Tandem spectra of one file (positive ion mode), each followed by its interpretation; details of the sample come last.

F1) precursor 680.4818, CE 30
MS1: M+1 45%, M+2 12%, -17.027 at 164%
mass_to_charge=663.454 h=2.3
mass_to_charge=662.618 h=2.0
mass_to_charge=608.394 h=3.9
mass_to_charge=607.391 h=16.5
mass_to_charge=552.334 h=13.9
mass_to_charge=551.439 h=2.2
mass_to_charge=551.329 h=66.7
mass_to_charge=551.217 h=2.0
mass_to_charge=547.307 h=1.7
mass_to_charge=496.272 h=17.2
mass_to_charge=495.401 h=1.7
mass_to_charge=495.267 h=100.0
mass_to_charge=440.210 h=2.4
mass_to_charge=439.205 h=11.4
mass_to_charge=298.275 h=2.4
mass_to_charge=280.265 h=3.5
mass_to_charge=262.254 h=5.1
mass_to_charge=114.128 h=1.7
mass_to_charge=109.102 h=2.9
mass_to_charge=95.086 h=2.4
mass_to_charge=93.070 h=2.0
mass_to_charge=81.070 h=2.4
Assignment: [M+NH4]+ of C42H63O4P; best candidate, uncertain: Tris(2,4-di-tert-butylphenyl)phosphate, CC(C)(C)c1ccc(OP(=O)(Oc2ccc(C(C)(C)C)cc2C(C)(C)C)Oc2ccc(C(C)(C)C)cc2C(C)(C)C)c(C(C)(C)C)c1. Class: Organic phosphoric acids and derivatives. RT 435 s.
Peak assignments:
  262.254 = C18H32N+
  439.205 = C26H32O4P+
  495.267 = C30H40O4P+
  551.329 = C34H48O4P+
Candidates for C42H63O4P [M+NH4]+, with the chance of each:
  Tris(2,4-di-tert-butylphenyl)phosphate, CC(C)(C)c1ccc(OP(=O)(Oc2ccc(C(C)(C)C)cc2C(C)(C)C)Oc2ccc(C(C)(C)C)cc2C(C)(C)C)c(C(C)(C)C)c1 (61%)
  something else (39%)

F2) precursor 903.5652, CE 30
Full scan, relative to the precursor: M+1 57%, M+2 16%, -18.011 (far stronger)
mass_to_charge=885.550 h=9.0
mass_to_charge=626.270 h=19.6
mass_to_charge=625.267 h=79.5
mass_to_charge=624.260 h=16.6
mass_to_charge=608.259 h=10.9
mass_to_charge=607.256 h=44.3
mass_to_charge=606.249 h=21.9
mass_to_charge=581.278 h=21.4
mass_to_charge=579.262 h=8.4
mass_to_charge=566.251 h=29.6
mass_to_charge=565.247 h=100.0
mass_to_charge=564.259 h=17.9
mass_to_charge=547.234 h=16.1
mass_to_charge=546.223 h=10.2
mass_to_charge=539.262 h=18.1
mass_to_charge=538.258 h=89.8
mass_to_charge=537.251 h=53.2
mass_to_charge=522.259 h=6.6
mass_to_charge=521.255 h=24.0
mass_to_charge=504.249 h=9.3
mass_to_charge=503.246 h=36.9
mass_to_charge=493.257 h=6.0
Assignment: Tentatively C=Cc1c(C)c2cc3nc(c4c5nc(cc6[nH]c(cc1[nH]2)c(C)c6CC)C(C)=C5C(=O)OC4(O)C(=O)OC)C(CCC(=O)OCC=C(C)CCCC(C)CCCC(C)CCCC(C)C)C3C or a related isomer (C55H74N4O7, [M+H]+). Class: Tetrapyrroles and derivatives. RT 435 s.
Peak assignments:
  537.251 = C32H33N4O4+
  538.258 = C32H34N4O4+•
  547.234 = C33H31N4O4+
  564.259 = C30H36N4O7+•
  579.262 = C34H35N4O5+
  581.278 = C34H37N4O5+
  606.249 = C37H36NO7+
  607.256 = C35H35N4O6+
  624.260 = C35H36N4O7+•
  625.267 = C35H37N4O7+
Candidates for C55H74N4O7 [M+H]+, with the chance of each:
  C=Cc1c(C)c2cc3nc(c4c5nc(cc6[nH]c(cc1[nH]2)c(C)c6CC)C(C)=C5C(=O)OC4(O)C(=O)OC)C(CCC(=O)OCC=C(C)CCCC(C)CCCC(C)CCCC(C)C)C3C (60%)
  something else (40%)

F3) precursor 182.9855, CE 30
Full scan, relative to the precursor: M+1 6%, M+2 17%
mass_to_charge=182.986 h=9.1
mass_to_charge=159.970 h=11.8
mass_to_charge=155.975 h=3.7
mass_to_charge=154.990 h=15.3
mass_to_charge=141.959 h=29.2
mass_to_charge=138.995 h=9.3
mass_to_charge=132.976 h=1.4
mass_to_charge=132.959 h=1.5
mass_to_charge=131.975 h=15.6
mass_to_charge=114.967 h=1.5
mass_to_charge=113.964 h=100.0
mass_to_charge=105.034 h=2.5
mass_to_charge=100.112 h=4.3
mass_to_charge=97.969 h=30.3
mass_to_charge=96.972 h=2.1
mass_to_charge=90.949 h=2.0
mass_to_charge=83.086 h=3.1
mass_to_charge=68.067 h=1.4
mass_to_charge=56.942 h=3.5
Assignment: Reads as inorganic or metal-containing ion. RT 437 s.

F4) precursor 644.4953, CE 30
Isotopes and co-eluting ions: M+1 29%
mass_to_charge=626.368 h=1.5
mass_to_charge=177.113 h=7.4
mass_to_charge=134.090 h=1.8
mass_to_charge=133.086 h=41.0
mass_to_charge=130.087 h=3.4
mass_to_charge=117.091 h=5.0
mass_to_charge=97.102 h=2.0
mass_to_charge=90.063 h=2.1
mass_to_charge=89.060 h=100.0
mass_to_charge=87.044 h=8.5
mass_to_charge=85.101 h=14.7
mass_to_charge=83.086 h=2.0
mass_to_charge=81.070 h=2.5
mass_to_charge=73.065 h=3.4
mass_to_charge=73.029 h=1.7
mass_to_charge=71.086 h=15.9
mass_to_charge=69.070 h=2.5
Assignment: Tentatively CCCCCCCCCCCCOCCOCCOCCOCCOCCOCCOCCOCCOCCOCCO or a related isomer (C32H66O11, [M+NH4]+). Class: Organooxygen compounds. RT 437 s.
Peak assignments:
  71.086 = C5H11+
  85.101 = C6H13+
  87.044 = C4H7O2+
  89.060 = C4H9O2+
  117.091 = C6H13O2+
  133.086 = C6H13O3+
  177.113 = C8H17O4+
Candidates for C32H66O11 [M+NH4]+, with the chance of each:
  CCCCCCCCCCCCOCCOCCOCCOCCOCCOCCOCCOCCOCCOCCO (52%)
  something else (48%)

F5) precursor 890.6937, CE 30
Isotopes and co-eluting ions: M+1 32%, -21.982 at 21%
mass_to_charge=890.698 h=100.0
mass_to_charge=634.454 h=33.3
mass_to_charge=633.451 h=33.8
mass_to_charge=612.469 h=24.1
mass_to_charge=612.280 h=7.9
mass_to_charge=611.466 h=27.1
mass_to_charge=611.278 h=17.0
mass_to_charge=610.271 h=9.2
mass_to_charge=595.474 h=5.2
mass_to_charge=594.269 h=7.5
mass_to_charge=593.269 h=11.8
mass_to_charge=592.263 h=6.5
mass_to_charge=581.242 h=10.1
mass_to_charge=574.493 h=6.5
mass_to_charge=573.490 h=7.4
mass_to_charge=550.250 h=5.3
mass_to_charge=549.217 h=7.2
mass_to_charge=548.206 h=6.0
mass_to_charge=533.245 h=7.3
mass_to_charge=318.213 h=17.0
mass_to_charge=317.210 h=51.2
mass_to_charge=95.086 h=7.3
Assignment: Composition C55H94NaO7+; not identified further. What was isolated is the M+1 isotope of that ion. RT 437 s.

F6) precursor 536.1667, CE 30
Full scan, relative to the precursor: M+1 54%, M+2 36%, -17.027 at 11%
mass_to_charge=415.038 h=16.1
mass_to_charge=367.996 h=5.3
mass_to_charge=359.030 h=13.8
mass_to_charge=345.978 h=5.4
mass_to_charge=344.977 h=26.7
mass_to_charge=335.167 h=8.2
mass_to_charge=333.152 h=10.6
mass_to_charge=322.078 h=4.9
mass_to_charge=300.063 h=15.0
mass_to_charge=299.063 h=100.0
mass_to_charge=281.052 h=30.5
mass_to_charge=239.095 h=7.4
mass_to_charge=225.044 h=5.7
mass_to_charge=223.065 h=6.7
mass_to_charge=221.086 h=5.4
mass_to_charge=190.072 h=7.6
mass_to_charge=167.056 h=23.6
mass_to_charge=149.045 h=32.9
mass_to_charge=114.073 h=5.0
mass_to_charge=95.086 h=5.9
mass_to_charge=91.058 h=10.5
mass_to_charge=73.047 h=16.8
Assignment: Fragments with one fitting formula: 149.045 C5H9O5+, 95.086 C7H11+. No formula scored well. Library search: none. RT 436 s.

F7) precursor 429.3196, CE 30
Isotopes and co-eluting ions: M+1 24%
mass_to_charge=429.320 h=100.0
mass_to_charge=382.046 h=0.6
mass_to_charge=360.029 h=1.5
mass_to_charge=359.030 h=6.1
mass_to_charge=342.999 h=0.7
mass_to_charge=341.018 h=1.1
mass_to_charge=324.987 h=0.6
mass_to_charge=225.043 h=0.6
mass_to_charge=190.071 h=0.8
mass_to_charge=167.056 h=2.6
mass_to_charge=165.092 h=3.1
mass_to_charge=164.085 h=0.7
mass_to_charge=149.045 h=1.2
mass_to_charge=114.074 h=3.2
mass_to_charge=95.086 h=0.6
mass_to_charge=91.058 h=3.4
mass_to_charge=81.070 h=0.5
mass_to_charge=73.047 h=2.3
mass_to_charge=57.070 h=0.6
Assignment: Composition C22H46NaO6+; not identified further. Another ion of the same compound would help confirm this. RT 437 s.

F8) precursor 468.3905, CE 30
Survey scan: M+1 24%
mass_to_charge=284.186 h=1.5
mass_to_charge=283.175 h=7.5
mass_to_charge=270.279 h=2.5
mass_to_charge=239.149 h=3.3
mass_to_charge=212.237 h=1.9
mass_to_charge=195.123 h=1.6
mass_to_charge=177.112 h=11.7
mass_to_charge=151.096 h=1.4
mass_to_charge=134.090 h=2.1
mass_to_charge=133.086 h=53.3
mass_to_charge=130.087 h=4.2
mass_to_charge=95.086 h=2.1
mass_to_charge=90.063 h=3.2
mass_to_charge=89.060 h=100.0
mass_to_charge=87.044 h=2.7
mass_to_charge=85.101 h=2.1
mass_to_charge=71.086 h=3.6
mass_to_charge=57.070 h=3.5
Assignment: C24H54NO7+; most likely C24H50O7 as [M+NH4]+. No structure assigned. RT 436 s.
Peak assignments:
  283.175 = C12H27O7+
Candidates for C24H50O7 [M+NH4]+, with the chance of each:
  Hexaethylene glycol monododecyl ether, CCCCCCCCCCCCOCCOCCOCCOCCOCCOCCO (15%)
  CCCCCCCCCCC(C)OCCOCCOCCOCCOCCOCCO (in silico) (5%)
  CCCCCCCC(CCCC)OCCOCCOCCOCCOCCOCCO (4%)
  something else (76%)

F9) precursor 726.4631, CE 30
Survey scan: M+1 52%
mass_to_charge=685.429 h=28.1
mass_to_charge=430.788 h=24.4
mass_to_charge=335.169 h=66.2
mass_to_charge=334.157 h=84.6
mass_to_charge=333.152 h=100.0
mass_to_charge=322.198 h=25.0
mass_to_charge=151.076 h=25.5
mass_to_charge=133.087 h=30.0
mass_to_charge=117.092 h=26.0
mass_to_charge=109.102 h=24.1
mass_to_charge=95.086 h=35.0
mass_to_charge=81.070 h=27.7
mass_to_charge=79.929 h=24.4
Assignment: Fragments with one fitting formula: 151.076 C9H11O2+, 133.087 C6H13O3+, 109.102 C8H13+, 95.086 C7H11+, 81.070 C6H9+. No formula scored well. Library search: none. RT 435 s.

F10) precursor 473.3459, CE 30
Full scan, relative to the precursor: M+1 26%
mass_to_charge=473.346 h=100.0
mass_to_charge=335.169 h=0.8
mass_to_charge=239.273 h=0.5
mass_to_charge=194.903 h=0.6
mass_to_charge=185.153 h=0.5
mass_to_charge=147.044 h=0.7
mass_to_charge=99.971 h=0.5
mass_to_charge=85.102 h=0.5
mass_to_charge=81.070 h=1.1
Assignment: Composition C24H50NaO7+; not identified further. Another ion of the same compound would help confirm this. RT 437 s.

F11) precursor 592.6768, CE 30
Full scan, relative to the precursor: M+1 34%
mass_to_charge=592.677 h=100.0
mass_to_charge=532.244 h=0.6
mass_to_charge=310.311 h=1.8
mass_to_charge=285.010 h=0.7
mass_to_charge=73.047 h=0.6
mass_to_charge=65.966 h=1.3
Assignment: Reads as siloxane background ion. This scan alone may not settle the call. RT 436 s.

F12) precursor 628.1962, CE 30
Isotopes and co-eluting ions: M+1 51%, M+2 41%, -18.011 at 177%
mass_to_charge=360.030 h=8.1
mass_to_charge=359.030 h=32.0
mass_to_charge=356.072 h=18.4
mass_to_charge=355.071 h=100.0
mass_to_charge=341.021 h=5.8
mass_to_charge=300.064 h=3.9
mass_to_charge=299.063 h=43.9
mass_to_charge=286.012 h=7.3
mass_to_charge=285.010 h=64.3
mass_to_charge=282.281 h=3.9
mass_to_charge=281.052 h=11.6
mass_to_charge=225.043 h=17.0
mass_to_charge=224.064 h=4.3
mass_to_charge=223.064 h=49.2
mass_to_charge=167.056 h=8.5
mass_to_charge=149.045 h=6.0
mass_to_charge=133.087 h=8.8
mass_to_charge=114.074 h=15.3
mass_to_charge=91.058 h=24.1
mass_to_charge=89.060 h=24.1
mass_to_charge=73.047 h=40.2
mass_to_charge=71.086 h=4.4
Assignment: Fragments with one fitting formula: 149.045 C5H9O5+, 133.087 C6H13O3+, 89.060 C4H9O2+. No formula scored well. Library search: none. RT 437 s.

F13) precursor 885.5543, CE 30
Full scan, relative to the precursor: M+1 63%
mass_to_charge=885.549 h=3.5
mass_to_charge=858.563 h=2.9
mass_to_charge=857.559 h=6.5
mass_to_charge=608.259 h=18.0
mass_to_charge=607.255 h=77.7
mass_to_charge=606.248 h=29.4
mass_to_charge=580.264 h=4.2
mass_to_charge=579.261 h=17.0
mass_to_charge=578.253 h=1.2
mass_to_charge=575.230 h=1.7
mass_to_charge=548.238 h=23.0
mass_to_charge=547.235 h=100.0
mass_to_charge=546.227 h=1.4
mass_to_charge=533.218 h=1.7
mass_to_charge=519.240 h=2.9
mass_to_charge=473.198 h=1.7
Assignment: Tentatively Pheophytin-b, C=Cc1c(C)c2cc3nc(c4c5[nH]c(cc6nc(cc1[nH]2)C(C=O)=C6CC)c(C)c5C(=O)C4C(=O)OC)C(CCC(=O)OCC=C(C)CCCC(C)CCCC(C)CCCC(C)C)C3C or a related isomer (C55H72N4O6, [M+H]+). Class: Tetrapyrroles and derivatives. RT 436 s.
Peak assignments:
  547.235 = C33H31N4O4+
  579.261 = C34H35N4O5+
  606.248 = C35H34N4O6+•
  607.255 = C35H35N4O6+
  857.559 = C54H73N4O5+ (loss of CO)
  885.549 = precursor
Candidates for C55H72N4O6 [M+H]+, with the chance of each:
  Pheophytin-b, C=Cc1c(C)c2cc3nc(c4c5[nH]c(cc6nc(cc1[nH]2)C(C=O)=C6CC)c(C)c5C(=O)C4C(=O)OC)C(CCC(=O)OCC=C(C)CCCC(C)CCCC(C)CCCC(C)C)C3C (65%)
  something else (35%)

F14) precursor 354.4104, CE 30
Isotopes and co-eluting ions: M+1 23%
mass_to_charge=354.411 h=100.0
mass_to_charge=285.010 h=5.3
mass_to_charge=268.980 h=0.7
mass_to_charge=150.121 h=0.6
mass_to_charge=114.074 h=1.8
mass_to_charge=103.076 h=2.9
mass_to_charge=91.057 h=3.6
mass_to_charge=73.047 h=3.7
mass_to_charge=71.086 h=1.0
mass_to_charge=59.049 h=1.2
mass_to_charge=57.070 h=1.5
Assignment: Reads as siloxane background ion. RT 435 s.

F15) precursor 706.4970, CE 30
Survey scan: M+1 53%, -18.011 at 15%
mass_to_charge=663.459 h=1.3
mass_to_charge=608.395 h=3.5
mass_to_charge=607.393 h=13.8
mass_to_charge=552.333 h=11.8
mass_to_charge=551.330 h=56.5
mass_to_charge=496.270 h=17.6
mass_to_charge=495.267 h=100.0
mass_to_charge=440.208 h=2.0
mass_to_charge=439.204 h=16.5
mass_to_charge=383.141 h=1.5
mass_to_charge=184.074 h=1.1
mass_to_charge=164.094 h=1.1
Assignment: Candidate ion formulas, none certain: C44H69NO4P+ (score 0.19, explains 68%). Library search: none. RT 435 s.

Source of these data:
Acquired on: Thermo Orbitrap Exploris 120
Sample: strain: isolate GR1; treatment: thermophilic isolate inoculated, 55 C for 48 hours; material: sterilized milk culture; method: positive ion mode; group: thermophile; chromatography: Reversed phase; ACQUITY UPLC HSS T3 (150 x 2.1mm,1.8um)
Study: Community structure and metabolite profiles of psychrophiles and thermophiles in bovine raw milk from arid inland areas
